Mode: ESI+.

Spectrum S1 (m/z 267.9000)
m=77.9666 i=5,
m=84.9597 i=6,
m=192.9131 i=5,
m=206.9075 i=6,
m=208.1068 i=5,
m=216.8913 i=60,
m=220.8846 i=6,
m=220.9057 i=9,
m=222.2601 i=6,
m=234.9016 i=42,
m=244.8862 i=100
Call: Likely inorganic or metal-containing ion. RT 12.2 min.

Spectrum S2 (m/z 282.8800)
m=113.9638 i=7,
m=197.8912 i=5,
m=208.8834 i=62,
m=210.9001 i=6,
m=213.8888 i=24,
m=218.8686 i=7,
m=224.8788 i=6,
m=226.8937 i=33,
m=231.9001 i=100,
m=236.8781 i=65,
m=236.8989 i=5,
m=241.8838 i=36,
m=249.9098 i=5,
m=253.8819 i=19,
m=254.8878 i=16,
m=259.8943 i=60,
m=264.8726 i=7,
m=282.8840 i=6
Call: Likely inorganic or metal-containing ion. RT 12.2 min.

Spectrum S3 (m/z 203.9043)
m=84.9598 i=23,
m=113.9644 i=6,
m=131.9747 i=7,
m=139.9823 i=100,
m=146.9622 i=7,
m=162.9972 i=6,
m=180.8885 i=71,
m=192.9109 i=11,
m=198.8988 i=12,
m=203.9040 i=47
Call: Likely inorganic or metal-containing ion. RT 12.2 min.

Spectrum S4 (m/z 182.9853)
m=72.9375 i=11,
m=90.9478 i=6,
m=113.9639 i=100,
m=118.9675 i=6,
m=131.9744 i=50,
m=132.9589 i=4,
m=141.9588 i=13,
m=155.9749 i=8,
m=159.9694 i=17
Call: Likely inorganic or metal-containing ion. RT 12.2 min.

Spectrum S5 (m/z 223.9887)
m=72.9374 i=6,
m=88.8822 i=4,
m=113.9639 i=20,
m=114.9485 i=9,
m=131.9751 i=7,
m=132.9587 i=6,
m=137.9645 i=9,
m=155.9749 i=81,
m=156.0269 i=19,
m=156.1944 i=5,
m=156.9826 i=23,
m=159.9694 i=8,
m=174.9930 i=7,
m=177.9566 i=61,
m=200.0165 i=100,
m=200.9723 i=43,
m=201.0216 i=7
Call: Likely inorganic or metal-containing ion. This scan alone may not settle the call. RT 12.2 min.

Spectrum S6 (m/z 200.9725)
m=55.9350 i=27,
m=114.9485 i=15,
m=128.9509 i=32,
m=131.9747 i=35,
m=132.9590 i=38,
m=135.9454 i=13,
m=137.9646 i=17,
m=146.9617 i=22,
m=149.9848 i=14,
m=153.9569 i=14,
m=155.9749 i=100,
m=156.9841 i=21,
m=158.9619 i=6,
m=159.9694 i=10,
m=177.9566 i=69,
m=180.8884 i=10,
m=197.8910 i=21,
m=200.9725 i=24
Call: Likely inorganic or metal-containing ion. RT 12.3 min.

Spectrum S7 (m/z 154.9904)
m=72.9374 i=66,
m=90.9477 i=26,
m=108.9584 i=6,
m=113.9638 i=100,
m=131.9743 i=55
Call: Likely inorganic or metal-containing ion. RT 12.3 min.

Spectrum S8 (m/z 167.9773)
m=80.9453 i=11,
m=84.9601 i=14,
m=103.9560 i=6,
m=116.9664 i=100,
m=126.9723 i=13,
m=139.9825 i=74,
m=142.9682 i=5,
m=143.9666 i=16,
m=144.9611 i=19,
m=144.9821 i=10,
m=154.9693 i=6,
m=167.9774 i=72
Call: Likely inorganic or metal-containing ion. RT 12.4 min.

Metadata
Species: Mus musculus
Instrument: Q Exactive
Study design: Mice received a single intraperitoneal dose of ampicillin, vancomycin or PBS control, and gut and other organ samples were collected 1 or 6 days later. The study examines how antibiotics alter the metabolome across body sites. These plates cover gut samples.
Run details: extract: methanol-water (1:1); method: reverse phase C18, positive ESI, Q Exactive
Project: ABX 3D Mouse Plates 1-16
